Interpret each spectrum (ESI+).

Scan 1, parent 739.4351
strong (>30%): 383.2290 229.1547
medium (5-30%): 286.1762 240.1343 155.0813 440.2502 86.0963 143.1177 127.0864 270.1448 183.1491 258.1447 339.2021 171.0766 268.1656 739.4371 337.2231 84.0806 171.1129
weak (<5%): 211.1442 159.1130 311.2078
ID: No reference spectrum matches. No formula scored well. By mass alone: 171.1129 C8H15N2O2+, 171.0766 C7H11N2O3+, 155.0813 C7H11N2O2+, 143.1177 C7H15N2O+, 127.0864 C6H11N2O+, 86.0963 C5H12N+, 84.0806 C5H10N+. Eluted at 271 s.

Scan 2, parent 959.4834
strong (>30%): 959.4820 [precursor] 242.1138 [C10H16N3O4+] 640.3303 660.3356 341.1823 313.1876 263.1393 [C14H19N2O3+] 171.0765 [C7H11N2O3+]
medium (5-30%): 541.2618 697.3510 320.1609 188.1030 [C7H14N3O3+] 398.2046 527.2462 370.2092 259.1404 [C10H19N4O4+] 127.0865 [C6H11N2O+] 299.1356 428.1787 612.3359 325.1508 225.0872 [C10H13N2O4+]
ID: Ion formula probably C44H67N10O14+. Eluted at 272 s.

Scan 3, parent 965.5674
strong (>30%): 965.5669 [precursor] 409.2941 427.3043 751.4355
medium (5-30%): 308.1979 [C16H26N3O3+] 852.4831 [C39H66N9O12+] 183.1493 [C10H19N2O+] 367.2711 [C19H35N4O3+] 215.1393 [C10H19N2O3+] 211.1443 [C11H19N2O2+] 638.3519 733.4247 537.3036 620.3414 650.3878 391.2357 409.2435 99.0915 [C5H11N2+] 723.4396 947.5541 [C45H75N10O12+] 294.1820 [C15H24N3O3+] 541.2988
ID: Tentatively CCC(C)C(N)C(=O)N1CCCC1C(=O)N1CCCC1C(=O)NC(CC(C)C)C(=O)NC(C(=O)NC(CCC(N)=O)C(=O)NC(C(=O)N1CCCC1C(=O)NC(C(=O)O)C(C)C)C(C)O)C(C)O or a related isomer (C45H76N10O13, [M+H]+). Eluted at 269 s.
Candidates for C45H76N10O13 [M+H]+, with the chance of each: CCC(C)C(N)C(=O)N1CCCC1C(=O)N1CCCC1C(=O)NC(CC(C)C)C(=O)NC(C(=O)NC(CCC(N)=O)C(=O)NC(C(=O)N1CCCC1C(=O)NC(C(=O)O)C(C)C)C(C)O)C(C)O (10%); something else (90%)

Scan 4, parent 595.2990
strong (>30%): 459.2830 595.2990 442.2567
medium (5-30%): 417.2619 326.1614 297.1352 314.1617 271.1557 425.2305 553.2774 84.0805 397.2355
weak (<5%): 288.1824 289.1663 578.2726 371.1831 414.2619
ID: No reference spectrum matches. Ranked ion formulas (unconfirmed): C29H47N4O5S2+ (score 0.16, explains 100%). By mass alone: 84.0805 C5H10N+. Eluted at 269 s.

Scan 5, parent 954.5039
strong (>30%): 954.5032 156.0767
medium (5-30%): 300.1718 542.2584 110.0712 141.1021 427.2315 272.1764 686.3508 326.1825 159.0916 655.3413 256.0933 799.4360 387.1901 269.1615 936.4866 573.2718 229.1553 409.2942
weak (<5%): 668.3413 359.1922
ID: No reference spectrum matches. No formula scored well. By mass alone: 159.0916 C10H11N2+, 156.0767 C6H10N3O2+, 141.1021 C7H13N2O+, 110.0712 C5H8N3+. Eluted at 272 s.

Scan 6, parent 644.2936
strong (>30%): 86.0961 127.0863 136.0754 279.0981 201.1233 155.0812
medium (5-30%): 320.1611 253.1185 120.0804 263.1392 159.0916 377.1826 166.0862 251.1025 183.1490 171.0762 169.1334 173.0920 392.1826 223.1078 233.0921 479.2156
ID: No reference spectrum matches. No formula scored well. By mass alone: 173.0920 C7H13N2O3+, 171.0762 C7H11N2O3+, 169.1334 C9H17N2O+, 159.0916 C10H11N2+, 155.0812 C7H11N2O2+, 136.0754 C8H10NO+, 127.0863 C6H11N2O+, 120.0804 C8H10N+, 86.0961 C5H12N+. Eluted at 271 s.

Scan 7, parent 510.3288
strong (>30%): 239.1759 [C13H23N2O2+] 272.1613 [C12H22N3O4+] 70.0651 [C4H8N+] 211.1809 [C12H23N2O+] 169.1338 [C9H17N2O+] 86.0964 [C5H12N+] 195.1494 [C11H19N2O+] 154.1591 [C10H20N+]
medium (5-30%): 397.2458 [C19H33N4O5+] 197.1288 [C10H17N2O2+] 223.1446 [C12H19N2O2+] 72.0807 [C4H10N+] 263.1760 [C15H23N2O2+] 510.3297 [precursor] 407.3030 435.2972 [C23H39N4O4+] 322.2128 [C17H28N3O3+] 116.0706 [C5H10NO2+] 229.1554 [C11H21N2O3+] 173.0925 [C7H13N2O3+] 84.0807 [C5H10N+] 120.0808 [C8H10N+]
ID: Ion C25H44N5O6+, likely [M+H]+ of C25H43N5O6; structure open. This scan alone may not settle the call. Eluted at 275 s.

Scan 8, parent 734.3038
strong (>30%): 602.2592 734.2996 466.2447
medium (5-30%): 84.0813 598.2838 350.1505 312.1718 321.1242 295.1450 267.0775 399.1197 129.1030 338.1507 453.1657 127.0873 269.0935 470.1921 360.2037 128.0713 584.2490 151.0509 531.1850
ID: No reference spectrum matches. No formula scored well. Precursor loses C5H8O4 to 602.2592. By mass alone: 84.0813 C5H10N+. Eluted at 276 s.

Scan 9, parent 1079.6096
strong (>30%): 852.4813 1079.6069 [precursor]
medium (5-30%): 638.3507 865.4760 308.1968 [C16H26N3O3+] 620.3395 409.2445 200.1389 [C9H18N3O2+] 215.1388 [C10H19N2O3+] 391.2344 537.3021 834.4706 764.4291 610.3553 183.1486 [C10H19N2O+] 211.1440 [C11H19N2O2+]
weak (<5%): 636.3711 294.1814 [C15H24N3O3+] 325.1864 312.1928 409.2957 229.1543
ID: Tentatively CCC(C)C(NC(=O)C(N)CC(N)=O)C(=O)N1CCCC1C(=O)N1CCCC1C(=O)NC(CC(C)C)C(=O)NC(C(=O)NC(CCC(N)=O)C(=O)NC(C(=O)N1CCCC1C(=O)NC(C(=O)O)C(C)C)C(C)O)C(C)O or a related isomer (C49H82N12O15, [M+H]+). Eluted at 270 s.
Candidates for C49H82N12O15 [M+H]+, with the chance of each: CCC(C)C(NC(=O)C(N)CC(N)=O)C(=O)N1CCCC1C(=O)N1CCCC1C(=O)NC(CC(C)C)C(=O)NC(C(=O)NC(CCC(N)=O)C(=O)NC(C(=O)N1CCCC1C(=O)NC(C(=O)O)C(C)C)C(C)O)C(C)O (22%); something else (78%)

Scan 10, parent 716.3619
strong (>30%): 171.0794 [C10H9N3+•] 284.1663 415.2271 [C28H31O3+] 585.3149 [C27H45N4O10+] 127.0886 557.3195 [C26H45N4O9+]
medium (5-30%): 155.0840 86.0977 132.0676 [C8H8N2+•] 143.0839 120.0826 567.3038 [C27H43N4O9+] 370.2201 256.1704 [C17H22NO+] 86.0613 195.1525 341.1886 [C23H23N3+•] 223.1482 [C17H19+] 403.2427 217.1376 472.2293 245.1543 [C16H21O2+]
ID: Ion C34H50N7O10+, likely [M+H]+ of C34H49N7O10; structure open. This scan alone may not settle the call. Eluted at 270 s.

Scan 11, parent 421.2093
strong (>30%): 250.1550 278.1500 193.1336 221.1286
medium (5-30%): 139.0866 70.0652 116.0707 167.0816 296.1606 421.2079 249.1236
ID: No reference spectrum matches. Ranked ion formulas (unconfirmed): C20H29N4O6+ (score 0.19, explains 100%). By mass alone: 167.0816 C8H11N2O2+, 139.0866 C7H11N2O+, 116.0707 C5H10NO2+, 70.0652 C4H8N+. Eluted at 274 s.

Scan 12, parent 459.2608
strong (>30%): 169.1339 197.1290 70.0650 263.1400 360.1935 112.1121
medium (5-30%): 167.1183 86.0963 459.2638 72.0807 84.0807 99.0917 130.0652 140.1072 213.1240 300.1722
weak (<5%): 441.3212 127.0867 116.0706 195.1132 423.3105
ID: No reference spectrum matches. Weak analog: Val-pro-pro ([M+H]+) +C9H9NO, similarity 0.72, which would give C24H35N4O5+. Ranked ion formulas (unconfirmed): C24H35N4O5+ (score 0.23, explains 95%). By mass alone: 169.1339 C9H17N2O+, 167.1183 C9H15N2O+, 140.1072 C8H14NO+, 130.0652 C9H8N+, 112.1121 C7H14N+, 99.0917 C5H11N2+, 86.0963 C5H12N+, 84.0807 C5H10N+, 72.0807 C4H10N+, 70.0650 C4H8N+. Eluted at 271 s.

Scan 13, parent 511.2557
strong (>30%): 221.1296 [C12H17N2O2+] 70.0651 [C4H8N+] 249.1248 263.1402 [C14H19N2O3+] 225.1356 [C10H17N4O2+] 205.0980 [C11H13N2O2+] 72.0807 [C4H10N+] 171.0770 [C7H11N2O3+] 86.0964 [C5H12N+] 264.1798 [C12H26NO5+] 164.1073 [C10H14NO+] 398.1744 [C26H24NO3+] 188.1035 [C7H14N3O3+] 263.1764 [C15H23N2O2+]
medium (5-30%): 270.1471 233.0932 [C12H13N2O3+] 493.3150 242.1510 [C11H20N3O3+] 86.0600 [C4H8NO+] 338.2188 370.2111 [C18H30N2O6+•] 483.2951
ID: Ion formula probably C27H35N4O6+. Eluted at 268 s.

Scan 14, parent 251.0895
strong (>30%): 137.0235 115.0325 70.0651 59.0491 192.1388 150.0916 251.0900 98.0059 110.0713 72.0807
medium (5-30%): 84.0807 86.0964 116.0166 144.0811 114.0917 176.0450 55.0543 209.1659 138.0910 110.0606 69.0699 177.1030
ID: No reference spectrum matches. No formula scored well. Precursor loses C2H8NO4P to 110.0713. By mass alone: 144.0811 C10H10N+, 114.0917 C6H12NO+, 110.0713 C5H8N3+, 110.0606 C6H8NO+, 86.0964 C5H12N+, 84.0807 C5H10N+, 72.0807 C4H10N+, 70.0651 C4H8N+, 69.0699 C5H9+, 59.0491 C3H7O+, 55.0543 C4H7+. Eluted at 274 s.

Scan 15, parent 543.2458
strong (>30%): 279.1341 [C14H19N2O4+] 221.0923 [C11H13N2O3+] 407.2291 [C20H31N4O5+]
medium (5-30%): 261.1235 [C14H17N2O3+] 362.2074 [C19H28N3O4+] 543.2442 [precursor] 84.0807 [C5H10N+] 86.0964 [C5H12N+] 389.2190 [C20H29N4O4+] 525.2332 [C27H33N4O7+] 253.1548 [C13H21N2O3+]
weak (<5%): 72.0807 [C4H10N+] 349.1870 195.1130 [C10H15N2O2+] 129.1022 [C6H13N2O+] 132.0655 [C5H10NO3+]
ID: Ion C27H35N4O8+, likely [M+H]+ of C27H34N4O8; structure open. Eluted at 268 s.

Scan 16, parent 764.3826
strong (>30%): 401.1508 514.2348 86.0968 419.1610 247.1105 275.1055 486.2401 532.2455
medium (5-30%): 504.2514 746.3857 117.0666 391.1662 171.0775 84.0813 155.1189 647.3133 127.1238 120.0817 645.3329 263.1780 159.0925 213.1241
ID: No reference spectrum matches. No formula scored well. By mass alone: 86.0968 C5H12N+, 84.0813 C5H10N+. Eluted at 273 s.

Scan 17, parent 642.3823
strong (>30%): 359.1925 [C15H27N4O6+] 171.0765 [C7H11N2O3+] 270.1452 [C12H20N3O4+]
medium (5-30%): 86.0963 [C5H12N+] 472.2767 [C21H38N5O7+] 143.0815 [C6H11N2O2+] 86.0599 [C4H8NO+] 242.1503 [C11H20N3O3+] 143.1178 [C7H15N2O+] 302.1505 [C16H20N3O3+] 341.1819 286.1767 188.1030 [C7H14N3O3+] 456.2240 [C22H34NO9+] 440.2509 [C20H34N5O6+] 189.1235 [C8H17N2O3+] 412.2561 [C19H34N5O5+] 401.2405 [C18H33N4O6+] 553.3340 [C26H45N6O7+] 129.1021 [C6H13N2O+] 171.1126 [C8H15N2O2+] 240.1347 [C11H18N3O3+]
ID: Ion C29H52N7O9+, likely [M+H]+ of C29H51N7O9; structure open. Eluted at 269 s.

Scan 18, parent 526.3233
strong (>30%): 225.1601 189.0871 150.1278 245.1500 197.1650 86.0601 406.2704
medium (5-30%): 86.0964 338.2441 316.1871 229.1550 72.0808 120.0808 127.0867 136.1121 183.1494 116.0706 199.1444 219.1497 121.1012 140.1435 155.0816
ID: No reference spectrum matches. Ranked ion formulas (unconfirmed): C25H44N5O7+ (score 0.08, explains 100%). By mass alone: 155.0816 C7H11N2O2+, 150.1278 C10H16N+, 140.1435 C9H18N+, 136.1121 C9H14N+, 127.0867 C6H11N2O+, 121.1012 C9H13+, 120.0808 C8H10N+, 116.0706 C5H10NO2+, 86.0964 C5H12N+, 86.0601 C4H8NO+, 72.0808 C4H10N+. Eluted at 272 s.

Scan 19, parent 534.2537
strong (>30%): 229.1548 [C11H21N2O3+] 86.0960 [C5H12N+] 155.0812 [C7H11N2O2+] 72.0805 [C4H10N+]
medium (5-30%): 120.0805 [C8H10N+] 215.1392 [C10H19N2O3+] 127.0863 [C6H11N2O+] 183.1490 [C10H19N2O+] 207.1125 [C11H15N2O2+] 534.2515 [precursor] 263.1393 [C14H19N2O3+] 84.0804 [C5H10N+] 320.1609 [C16H22N3O4+] 385.2463 256.1298 [C11H18N3O4+] 132.0652 [C5H10NO3+] 171.1128 [C8H15N2O2+] 369.2139 272.1607 [C12H22N3O4+] 341.2183 421.2069 375.2023
ID: Ion C23H37N5NaO8+, likely [M+Na]+ of C23H37N5O8; structure open. This ion alone may not settle the call. Eluted at 275 s.

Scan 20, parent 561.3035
strong (>30%): 263.1392 [C14H19N2O3+] 127.0863 [C6H11N2O+] 86.0961 [C5H12N+]
medium (5-30%): 143.1176 [C7H15N2O+] 155.0813 [C7H11N2O2+] 320.1611 [C16H22N3O4+] 120.0804 [C8H10N+] 84.0805 [C5H10N+] 357.2133 [C16H29N4O5+] 200.1027 [C8H14N3O3+] 226.1189 [C10H16N3O3+] 347.1719 [C17H23N4O4+] 391.1983 [C19H27N4O5+] 229.1550 [C11H21N2O3+] 561.3033 [precursor] 368.2296 [C17H30N5O4+] 116.0702 [C5H10NO2+] 183.0764 [C8H11N2O3+] 171.1127 [C8H15N2O2+] 183.1493 [C10H19N2O+] 251.1392 [C13H19N2O3+] 279.1344 [C14H19N2O4+]
ID: Ion formula probably C27H41N6O7+. Eluted at 273 s.

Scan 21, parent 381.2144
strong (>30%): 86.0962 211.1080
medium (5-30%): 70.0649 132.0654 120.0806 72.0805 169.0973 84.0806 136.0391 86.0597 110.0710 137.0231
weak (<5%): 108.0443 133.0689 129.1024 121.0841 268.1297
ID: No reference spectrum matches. No formula scored well. By mass alone: 169.0973 C8H13N2O2+, 132.0654 C5H10NO3+, 120.0806 C8H10N+, 110.0710 C5H8N3+, 86.0962 C5H12N+, 86.0597 C4H8NO+, 84.0806 C5H10N+, 72.0805 C4H10N+, 70.0649 C4H8N+. Eluted at 274 s.

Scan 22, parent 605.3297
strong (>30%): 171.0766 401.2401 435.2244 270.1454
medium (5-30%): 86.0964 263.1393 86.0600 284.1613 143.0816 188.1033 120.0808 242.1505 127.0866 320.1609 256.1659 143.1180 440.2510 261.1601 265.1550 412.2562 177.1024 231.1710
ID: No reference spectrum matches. Ranked ion formulas (unconfirmed): C29H45N6O8+ (score 0.25, explains 100%). By mass alone: 171.0766 C7H11N2O3+, 143.1180 C7H15N2O+, 143.0816 C6H11N2O2+, 127.0866 C6H11N2O+, 120.0808 C8H10N+, 86.0964 C5H12N+, 86.0600 C4H8NO+. Eluted at 277 s.

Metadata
Species: Burkholderia
Instrument: Orbitrap ID-X
Study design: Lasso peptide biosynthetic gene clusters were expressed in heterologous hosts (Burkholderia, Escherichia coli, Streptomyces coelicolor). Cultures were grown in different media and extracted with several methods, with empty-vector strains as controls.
Run details: method: Orbitrap ID-X LC-MS/MS; extract: butanol; medium: 2S4G
Study: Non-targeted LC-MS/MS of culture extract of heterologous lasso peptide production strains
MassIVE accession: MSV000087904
